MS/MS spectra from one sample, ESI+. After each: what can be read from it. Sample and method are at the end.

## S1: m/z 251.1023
89.0602(259) = C4H9O2+, 103.0757(350) = C5H11O2+, 106.0654(68) = C7H8N+, 121.0762(142) = C7H9N2+, 124.0758(32) = C7H10NO+, 133.0859(122), 146.0962(23), 147.0551(101) = C8H7N2O+, 147.1015(61), 149.0709(158) = C8H9N2O+, 161.1073(32) = C10H13N2+ (C2H2O4 lost), 163.1228(84) = C10H15N2+ (C2O4 lost), 175.0501(380) = C9H7N2O2+ (C3H8O2 lost), 176.0536(49), 187.0864(45) = C11H11N2O+ (CH2O2 + H2O lost), 189.1021(80) = C11H13N2O+ (CH2O3 lost), 193.0607(634) = C9H9N2O3+ (C3H6O lost), 194.0639(75), 207.1126(104) = C11H15N2O2+ (CO2 lost), 215.0807(27), 233.0919(44) = C12H13N2O3+ (H2O lost), 251.1023(999) = C12H15N2O4+ precursor.
Call: Ion formula C12H15N2O4+; adduct and structure open. This scan alone may not settle the call. Retention time: 3.5 min.

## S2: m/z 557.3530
85.0653(264) = C5H9O+, 87.0446(564) = C4H7O2+, 88.0478(22), 89.0602(301) = C4H9O2+, 103.0757(999) = C5H11O2+, 104.0790(54), 117.0912(100) = C6H13O2+, 129.0910(223) = C7H13O2+, 133.0860(130) = C6H13O3+, 147.1015(222) = C7H15O3+, 148.1047(21), 173.1171(64) = C9H17O3+, 177.1119(28).
Call: [M+H]+ of C26H52O12; best candidate, uncertain: C=CCOCCOCCOCCOCCOCCOCCOCCOCCOCCOCCOCCOC. Class: Organooxygen compounds. Retention time: 3.6 min.
Chance of each structure for C26H52O12 [M+H]+: C=CCOCCOCCOCCOCCOCCOCCOCCOCCOCCOCCOCCOC: 0.61 | COCCOCCOCCOCCOCCOCCOCCOCCOCCOCCOC1CCCCO1: 0.06 | C=COCCCOCCOCCOCCOCCOCCOCCOCCOCCOCCOCCOC: 0.03 | none of these: 0.30

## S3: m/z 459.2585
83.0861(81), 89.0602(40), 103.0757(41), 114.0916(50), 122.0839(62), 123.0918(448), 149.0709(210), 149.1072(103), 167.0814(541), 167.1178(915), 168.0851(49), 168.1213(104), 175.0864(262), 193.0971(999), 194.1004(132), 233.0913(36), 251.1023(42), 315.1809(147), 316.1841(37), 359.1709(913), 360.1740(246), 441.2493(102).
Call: Losses from the precursor: H2O to 441.2493. Low-mass fragments fit 149.1072 C9H13N2+, 123.0918 C7H11N2+, 83.0861 C6H11+. Formula candidates: C24H35N4O5+, score 0.10. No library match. Retention time: 3.6 min.

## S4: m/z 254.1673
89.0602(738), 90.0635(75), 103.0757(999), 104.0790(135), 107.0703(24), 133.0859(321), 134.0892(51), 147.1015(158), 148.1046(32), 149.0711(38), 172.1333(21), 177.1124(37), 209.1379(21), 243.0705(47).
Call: [M+H]+ of C11H24O6; best candidate, uncertain: 2,5,8,11,14-Pentaoxahexadecan-16-ol, COCCOCCOCCOCCOCCO. What was isolated is the M+1 isotope of that ion. Retention time: 3.5 min.

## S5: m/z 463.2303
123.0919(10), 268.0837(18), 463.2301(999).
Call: Best ion formula, uncertain: C20H40KO9+. This ion alone may not settle the call. Retention time: 3.8 min.

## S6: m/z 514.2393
89.0602(155) = C4H9O2+, 103.0757(50) = C5H11O2+, 107.0705(248) = C4H11O3+, 111.0443(195) = C6H7O2+, 155.0701(546), 156.0735(51), 173.0808(388) = C8H13O4+, 199.0962(52) = C10H15O4+, 217.1069(770) = C10H17O5+, 218.1102(99), 219.0762(999) = C11H11N2O3+, 220.0794(129), 261.1329(201) = C12H21O6+, 268.0832(234) = C12H14NO6+, 281.1128(335) = C13H17N2O5+, 282.1161(62), 323.1696(90), 325.1392(47) = C15H21N2O6+, 391.1492(67), 435.1751(58) = C21H27N2O8+ (C2H9NO2 lost), 497.2126(221) = C23H33N2O10+ (NH3 lost), 498.2156(70).
Call: Best ion formula, uncertain: C23H36N3O10+. Retention time: 3.7 min.

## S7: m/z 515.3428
87.0809(232) = C5H11O+, 89.0602(799) = C4H9O2+, 103.0757(999) = C5H11O2+, 107.0705(149) = C4H11O3+, 111.0442(103) = C6H7O2+, 117.0911(90) = C6H13O2+, 131.1066(245) = C7H15O2+, 133.0859(159) = C6H13O3+, 147.1015(237) = C7H15O3+, 155.0701(293), 156.0735(89), 173.0807(199) = C8H13O4+, 174.0842(66), 217.1068(373) = C10H17O5+, 218.1102(173), 219.0762(481), 220.0796(227), 261.1329(100) = C12H21O6+, 268.0832(317), 281.1127(133), 282.1161(98), 498.2158(115).
Call: Best ion formula, uncertain: C24H51O11+. Retention time: 3.7 min.
Chance of each structure for C24H50O11 [M+H]+: COCCOCCOCCOCCOCCOCCOCCOCCOCCOCCOC(C)C: 0.41 | none of these: 0.59

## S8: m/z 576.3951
87.0445(42) = C4H7O2+, 87.0809(258) = C5H11O+, 89.0602(715) = C4H9O2+, 90.0635(31), 103.0757(999) = C5H11O2+, 104.0790(57), 117.0912(116) = C6H13O2+, 128.0707(26), 131.1066(394) = C7H15O2+, 132.1100(38), 133.0859(143) = C6H13O3+, 147.1015(328) = C7H15O3+, 148.1047(27), 149.0707(37), 161.1172(25), 175.1327(141) = C9H19O3+, 177.1118(51) = C8H17O4+, 576.3950(198) = C26H58NO12+ precursor.
Call: C26H58NO12+; most likely C26H54O12 as [M+NH4]+. No structure assigned. Retention time: 3.7 min.
Chance of each structure for C26H54O12 [M+NH4]+: COCCOCCOCCOCCOCCOCCOCCOCCOCCOCCOCCOC(C)C: 0.28 | CCCOCCOCCOCCOCCOCCOCCOCCOCCOCCOCCOCCOC: 0.10 | CCOCCOCCOCCOCCOCCOCCOCCOCCOCCOCCOCCOCC: 0.03 | none of these: 0.59

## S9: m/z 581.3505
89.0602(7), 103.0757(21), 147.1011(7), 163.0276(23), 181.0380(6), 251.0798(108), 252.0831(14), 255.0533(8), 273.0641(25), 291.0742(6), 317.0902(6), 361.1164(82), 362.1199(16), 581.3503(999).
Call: Ion formula C26H54NaO12+; adduct and structure open. This ion alone may not settle the call. Retention time: 3.7 min.

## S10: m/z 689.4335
85.0653(257) = C5H9O+, 87.0446(538) = C4H7O2+, 88.0479(27), 89.0602(323) = C4H9O2+, 103.0757(999) = C5H11O2+, 104.0791(49), 117.0912(140) = C6H13O2+, 129.0911(279) = C7H13O2+, 130.0944(22), 131.0703(25), 133.0859(171) = C6H13O3+, 147.1015(271) = C7H15O3+, 148.1047(23), 149.0708(30), 155.0700(67), 156.0735(23), 173.0808(31), 173.1172(87) = C9H17O3+, 177.1121(33), 193.0972(26), 217.1068(43) = C10H17O5+, 447.3464(22).
Call: Best ion formula, uncertain: C32H65O15+. Retention time: 3.7 min.

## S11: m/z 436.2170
83.0505(87), 89.0602(162) = C4H9O2+, 101.0600(96) = C5H9O2+, 103.0757(222) = C5H11O2+, 111.0443(487) = C6H7O2+, 129.0547(249) = C6H9O3+, 133.0859(93) = C6H13O3+, 147.0652(72) = C6H11O4+, 147.1018(62) = C7H15O3+, 155.0701(464), 156.0757(67), 173.0807(519) = C8H13O4+, 174.0843(61), 185.0807(610) = C9H13O4+, 186.0839(73), 203.0945(59), 217.1068(549) = C10H17O5+, 218.1101(69), 229.1067(85) = C11H17O5+, 401.1801(999) = C19H29O9+ (H2O + NH3 lost), 402.1835(233), 419.1910(177) = C19H31O10+ (NH3 lost).
Call: C19H34NO10+; most likely C19H30O10 as [M+NH4]+. No structure assigned. Retention time: 3.6 min.

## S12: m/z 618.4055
85.0653(249) = C5H9O+, 87.0446(479) = C4H7O2+, 89.0602(275) = C4H9O2+, 103.0757(999) = C5H11O2+, 104.0790(56), 117.0912(128) = C6H13O2+, 129.0910(333) = C7H13O2+, 130.0943(27), 131.0703(25), 133.0859(190) = C6H13O3+, 147.1015(363) = C7H15O3+, 148.1049(26), 161.1172(25), 173.1171(162) = C9H17O3+, 177.1119(52) = C8H17O4+, 251.1024(25), 618.4051(205) = C28H60NO13+ precursor.
Call: [M+NH4]+ of C28H56O13; best candidate, uncertain: C=CCOCCOCCOCCOCCOCCOCCOCCOCCOCCOCCOCCOCCOC. Retention time: 3.6 min.
Chance of each structure for C28H56O13 [M+NH4]+: C=CCOCCOCCOCCOCCOCCOCCOCCOCCOCCOCCOCCOCCOC: 0.58 | COCCOCCOCCOCCOCCOCCOCCOCCOCCOCCOCCOC1CCCCO1: 0.05 | C=COCCCOCCOCCOCCOCCOCCOCCOCCOCCOCCOCCOCCOC: 0.03 | none of these: 0.34

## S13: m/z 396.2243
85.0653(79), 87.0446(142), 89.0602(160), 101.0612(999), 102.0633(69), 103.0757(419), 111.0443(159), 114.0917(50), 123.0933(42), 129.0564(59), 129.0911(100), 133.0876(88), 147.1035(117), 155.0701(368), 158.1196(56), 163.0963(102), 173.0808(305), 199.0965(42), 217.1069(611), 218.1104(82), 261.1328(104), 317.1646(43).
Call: Low-mass fragments fit 89.0602 C4H9O2+, 87.0446 C4H7O2+, 85.0653 C5H9O+. Possible markers: 89.0602 (polyethylene glycol unit). No confident formula. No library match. Retention time: 3.5 min.

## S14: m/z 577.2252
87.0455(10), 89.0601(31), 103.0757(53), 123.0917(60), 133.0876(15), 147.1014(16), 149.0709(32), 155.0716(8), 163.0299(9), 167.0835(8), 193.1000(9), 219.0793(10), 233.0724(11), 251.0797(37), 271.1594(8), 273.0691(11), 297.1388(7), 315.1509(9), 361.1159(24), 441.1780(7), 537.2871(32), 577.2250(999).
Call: Low-mass fragments fit 123.0917 C7H11N2+, 89.0601 C4H9O2+. Possible markers: 89.0601 (polyethylene glycol unit). No confident formula. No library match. Retention time: 3.5 min.

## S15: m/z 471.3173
87.0445(93) = C4H7O2+, 87.0809(195) = C5H11O+, 89.0602(928) = C4H9O2+, 103.0757(999) = C5H11O2+, 114.0915(88), 117.0911(72) = C6H13O2+, 131.1067(199) = C7H15O2+, 133.0859(294) = C6H13O3+, 147.1014(233) = C7H15O3+, 149.0708(103), 155.0701(191), 158.1174(88), 173.0809(114) = C8H13O4+, 177.1118(80) = C8H17O4+, 193.0969(167), 217.1070(115) = C10H17O5+, 219.0762(217), 220.0795(95), 233.1283(56), 261.1325(55), 345.1521(71), 454.1904(71).
Call: Best ion formula, uncertain: C22H47O10+. This ion alone may not settle the call. Retention time: 3.7 min.

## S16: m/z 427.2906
83.0861(79) = C6H11+, 87.0810(254) = C5H11O+, 89.0602(832) = C4H9O2+, 103.0757(999) = C5H11O2+, 104.0791(63), 107.0705(181) = C4H11O3+, 117.0912(95) = C6H13O2+, 131.1067(273) = C7H15O2+, 133.0859(141) = C6H13O3+, 147.1015(241) = C7H15O3+, 149.0709(528), 175.0501(67), 175.1327(50) = C9H19O3+, 177.1122(39), 193.0607(98), 193.0970(336), 219.0762(505), 251.1023(207), 255.1335(65), 281.1127(100), 323.1134(163), 367.1391(35).
Call: Best ion formula, uncertain: C20H43O9+. Retention time: 3.6 min.

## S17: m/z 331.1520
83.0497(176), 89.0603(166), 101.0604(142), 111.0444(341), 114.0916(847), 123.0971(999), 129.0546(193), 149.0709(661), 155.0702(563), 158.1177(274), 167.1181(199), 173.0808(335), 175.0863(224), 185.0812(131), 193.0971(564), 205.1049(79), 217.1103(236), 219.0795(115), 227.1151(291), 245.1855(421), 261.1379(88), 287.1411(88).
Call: Low-mass fragments fit 101.0604 C5H9O2+, 89.0603 C4H9O2+, 83.0497 C5H7O+. Possible markers: 89.0603 (polyethylene glycol unit). No confident formula. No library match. Retention time: 3.5 min.

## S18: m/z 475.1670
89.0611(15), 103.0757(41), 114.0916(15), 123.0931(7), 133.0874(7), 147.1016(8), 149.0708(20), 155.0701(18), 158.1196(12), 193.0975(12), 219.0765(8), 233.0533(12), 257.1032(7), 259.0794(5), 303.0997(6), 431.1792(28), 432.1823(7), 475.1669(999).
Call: Losses from the precursor: CO2 to 431.1792. Formula candidates: C18H27N4O11+, score 0.08. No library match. Retention time: 3.7 min.

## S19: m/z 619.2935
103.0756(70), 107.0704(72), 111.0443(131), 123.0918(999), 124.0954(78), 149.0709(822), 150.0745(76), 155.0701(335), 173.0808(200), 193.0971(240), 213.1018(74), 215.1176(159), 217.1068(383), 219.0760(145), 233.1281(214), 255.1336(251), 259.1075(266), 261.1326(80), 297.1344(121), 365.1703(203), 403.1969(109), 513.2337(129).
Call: Low-mass fragments fit 123.0918 C7H11N2+, 107.0704 C4H11O3+. No confident formula. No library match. Retention time: 3.5 min.

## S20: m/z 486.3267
85.0653(195) = C5H9O+, 87.0445(410) = C4H7O2+, 89.0602(247) = C4H9O2+, 103.0757(999) = C5H11O2+, 104.0789(56), 117.0912(75) = C6H13O2+, 129.0910(273) = C7H13O2+, 130.0944(23), 131.0706(21), 133.0858(154) = C6H13O3+, 147.1014(347) = C7H15O3+, 148.1048(31), 173.1170(140) = C9H17O3+, 177.1119(44) = C8H17O4+, 213.0646(52), 486.3265(188) = C22H48NO10+ precursor.
Call: [M+NH4]+ of C22H44O10; best candidate, uncertain: C=CCOCCOCCOCCOCCOCCOCCOCCOCCOCCOC. Retention time: 3.5 min.
Chance of each structure for C22H44O10 [M+NH4]+: C=CCOCCOCCOCCOCCOCCOCCOCCOCCOCCOC: 0.61 | none of these: 0.39

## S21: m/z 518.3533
87.0454(35), 89.0602(308) = C4H9O2+, 103.0757(999) = C5H11O2+, 104.0790(65), 117.0914(37), 133.0859(237) = C6H13O3+, 147.1014(423) = C7H15O3+, 148.1050(36), 155.0702(49), 177.1120(61) = C8H17O4+, 185.0835(46), 193.0970(56), 219.0762(538), 220.0792(77), 237.0864(48), 273.0638(46), 288.0284(57), 289.0351(34), 325.1402(44), 327.2009(128) = C14H31O8+, 501.2445(112), 502.2475(35).
Call: C23H52NO11+; most likely C23H48O11 as [M+NH4]+. No structure assigned. Class: Organooxygen compounds. Retention time: 3.5 min.
Chance of each structure for C23H48O11 [M+NH4]+: CCOCCOCCOCCOCCOCCOCCOCCOCCOCCOCCOC: 0.10 | COCCOCCOCCOCCCOCCOCCOCCOCCOCCOCCOC (in silico): 0.09 | none of these: 0.81

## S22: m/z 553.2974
80.0551(15), 87.0446(35) = C4H7O2+, 89.0602(150) = C4H9O2+, 102.0680(27), 103.0757(219) = C5H11O2+, 104.0791(20), 107.0719(8), 114.0916(17), 117.0913(18) = C6H13O2+, 124.0809(14), 131.0715(9), 133.0859(87) = C6H13O3+, 134.0911(9), 147.1015(43) = C7H15O3+, 149.0728(8), 155.0703(20), 158.1197(15), 173.0807(14) = C8H13O4+, 177.1147(24), 217.1068(15) = C10H17O5+, 219.0798(16), 553.2983(999) = C24H50KO11+ precursor.
Call: C24H50KO11+; most likely C24H50O11 as [M+K]+. No structure assigned. This ion alone may not settle the call. Retention time: 3.7 min.

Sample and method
Source: Homo sapiens
MS platform: Q Exactive
Preparation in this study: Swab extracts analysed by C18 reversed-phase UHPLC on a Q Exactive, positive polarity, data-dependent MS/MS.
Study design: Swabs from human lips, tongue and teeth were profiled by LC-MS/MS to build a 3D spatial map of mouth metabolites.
Material: mouth swab
Method: C18 RP-UHPLC, Q Exactive, positive mode
Data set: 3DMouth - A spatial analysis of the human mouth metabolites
